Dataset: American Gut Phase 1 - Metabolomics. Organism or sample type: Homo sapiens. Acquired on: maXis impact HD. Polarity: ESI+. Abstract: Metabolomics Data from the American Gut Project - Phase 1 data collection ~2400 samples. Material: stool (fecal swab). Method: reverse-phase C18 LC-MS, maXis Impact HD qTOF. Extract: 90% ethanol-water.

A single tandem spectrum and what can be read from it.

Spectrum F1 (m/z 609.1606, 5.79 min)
607.407 15,
592.155 19 (C31H28O12+•),
591.147 38 (C31H27O12+ loss of H2O),
430.114 25,
429.118 100 (C22H21O9+),
400.108 13,
399.106 49 (C21H19O8+),
389.294 17,
386.112 12 (C24H18O5+•),
385.090 32 (C20H17O8+),
271.198 23,
265.162 12,
237.074 69 (C12H13O5+),
221.139 15,
208.067 14,
207.063 71 (C11H11O4+),
193.049 75 (C10H9O4+),
190.081 21,
177.110 33,
173.056 15,
164.038 15,
163.036 72,
149.026 17,
133.087 23,
102.069 22,
89.059 31 (C4H9O2+),
87.045 16,
83.048 13 (C5H7O+)
-> Best ion formula, uncertain: C31H29O13+. Confidence 0.59.
Ranked candidates for C31H28O13 [M+H]+: COC(=O)c1ccccc1C(=O)OCC(COC(=O)c1ccc(OC)cc1C(=O)OC)OC(=O)c1ccccc1C(=O)OC: 0.31; something else: 0.69
